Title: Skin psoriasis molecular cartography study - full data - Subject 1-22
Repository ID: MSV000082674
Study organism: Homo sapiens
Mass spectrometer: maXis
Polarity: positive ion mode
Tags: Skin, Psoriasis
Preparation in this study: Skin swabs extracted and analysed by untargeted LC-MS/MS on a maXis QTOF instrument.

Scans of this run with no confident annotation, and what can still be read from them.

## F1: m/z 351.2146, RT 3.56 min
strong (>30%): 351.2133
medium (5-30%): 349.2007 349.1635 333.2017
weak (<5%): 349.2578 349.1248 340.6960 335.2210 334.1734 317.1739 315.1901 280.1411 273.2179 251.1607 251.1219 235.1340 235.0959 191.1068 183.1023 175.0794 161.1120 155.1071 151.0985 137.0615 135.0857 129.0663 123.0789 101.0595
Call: Ion formula probably C20H31O5+. A better scan would help confirm this.

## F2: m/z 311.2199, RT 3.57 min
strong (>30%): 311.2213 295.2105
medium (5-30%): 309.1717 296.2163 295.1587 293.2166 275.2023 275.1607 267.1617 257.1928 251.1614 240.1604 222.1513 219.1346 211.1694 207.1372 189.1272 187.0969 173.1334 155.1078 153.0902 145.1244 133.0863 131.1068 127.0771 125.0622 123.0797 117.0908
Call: Ion formula probably C18H31O4+. A better scan would help confirm this. Much of the strong signal is not assigned to this ion.

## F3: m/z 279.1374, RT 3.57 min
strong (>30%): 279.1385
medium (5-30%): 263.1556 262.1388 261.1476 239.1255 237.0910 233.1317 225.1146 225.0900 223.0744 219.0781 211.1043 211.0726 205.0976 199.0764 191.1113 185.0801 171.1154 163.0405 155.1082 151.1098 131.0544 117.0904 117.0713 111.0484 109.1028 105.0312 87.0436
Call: Ion formula probably C19H19O2+.

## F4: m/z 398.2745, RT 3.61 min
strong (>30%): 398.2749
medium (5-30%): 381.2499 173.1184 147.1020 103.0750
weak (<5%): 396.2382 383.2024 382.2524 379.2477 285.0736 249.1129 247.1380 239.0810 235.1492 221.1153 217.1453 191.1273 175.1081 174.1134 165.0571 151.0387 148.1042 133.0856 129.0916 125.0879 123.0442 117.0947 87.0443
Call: Ion formula probably C18H40NO8+.
Peaks: 87.0443 = C4H7O2+ | 103.0750 = C5H11O2+ | 123.0442 = C7H7O2+ | 129.0916 = C7H13O2+ | 133.0856 = C6H13O3+ | 147.1020 = C7H15O3+ | 151.0387 = C8H7O3+ | 173.1184 = C12H15N+• | 174.1134 = C8H16NO3+ | 191.1273 = C9H19O4+ | 381.2499 = C18H37O8+ (NH3 lost) | 398.2749 = C18H40NO8+ precursor
Candidates for C18H39NO8 [M+H]+, with the chance of each: COCCOCCOCCOCCNCCOCCOCCOCCOC: 30% | not listed: 70%

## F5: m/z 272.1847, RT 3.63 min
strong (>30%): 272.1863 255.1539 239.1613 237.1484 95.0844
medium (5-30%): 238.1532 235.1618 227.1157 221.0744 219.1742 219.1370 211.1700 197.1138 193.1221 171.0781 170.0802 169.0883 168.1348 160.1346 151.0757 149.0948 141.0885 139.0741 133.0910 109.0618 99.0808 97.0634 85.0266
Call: Ion formula probably C14H26NO4+.

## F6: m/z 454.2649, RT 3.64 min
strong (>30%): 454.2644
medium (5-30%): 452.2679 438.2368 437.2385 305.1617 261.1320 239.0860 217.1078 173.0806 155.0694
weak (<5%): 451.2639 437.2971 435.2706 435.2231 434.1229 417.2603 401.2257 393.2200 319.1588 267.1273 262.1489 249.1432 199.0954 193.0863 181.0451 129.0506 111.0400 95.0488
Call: Ion formula probably C20H40NO10+.
Peaks: 95.0488 = C6H7O+ | 155.0694 = C8H11O3+ | 173.0806 = C8H13O4+ | 193.0863 = C11H13O3+ | 199.0954 = C10H15O4+ | 217.1078 = C10H17O5+ | 261.1320 = C12H21O6+ | 305.1617 = C17H23NO4+• | 437.2385 = C20H37O10+ (NH3 lost) | 454.2644 = C20H40NO10+ precursor
Candidates, with the chance of each: NCCOCCOCCOCCOCCOCCOCCOC(=O)CCCCC(=O)O as [M+H]+: 13% | O=C(CCCCC(=O)OCCOCCO)OCCCCCC(=O)OCCOCCO as [M+NH4]+: 4% | not listed: 83%

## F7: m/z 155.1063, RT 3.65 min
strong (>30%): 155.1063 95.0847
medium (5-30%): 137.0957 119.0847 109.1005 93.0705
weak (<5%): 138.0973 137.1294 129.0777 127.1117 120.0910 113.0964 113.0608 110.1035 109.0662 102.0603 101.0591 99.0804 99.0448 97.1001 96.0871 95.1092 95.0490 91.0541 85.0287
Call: Ion formula C9H15O2+; adduct and structure open. A better scan would help confirm this.
Peaks: 85.0287 = C4H5O2+ (C5H10 lost) | 93.0705 = C7H9+ (C2H6O2 lost) | 95.0847 = C7H11+ (C2H4O2 lost) | 99.0448 = C5H7O2+ (C4H8 lost) | 99.0804 = C6H11O+ (C3H4O lost) | 101.0591 = C5H9O2+ (C4H6 lost) | 109.1005 = C8H13+ (CH2O2 lost) | 113.0964 = C7H13O+ (C2H2O lost) | 119.0847 = C9H11+ (2 H2O lost) | 127.1117 = C8H15O+ (CO lost) | 137.0957 = C9H13O+ (H2O lost) | 155.1063 = C9H15O2+ precursor

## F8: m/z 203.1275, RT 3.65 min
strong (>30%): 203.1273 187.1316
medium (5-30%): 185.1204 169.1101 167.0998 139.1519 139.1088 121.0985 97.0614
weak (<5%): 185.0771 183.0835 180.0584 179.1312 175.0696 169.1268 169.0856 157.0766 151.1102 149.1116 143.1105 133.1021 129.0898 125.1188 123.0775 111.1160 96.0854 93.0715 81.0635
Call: Likely formula C10H18O4 ([M+H]+, ion C10H19O4+).
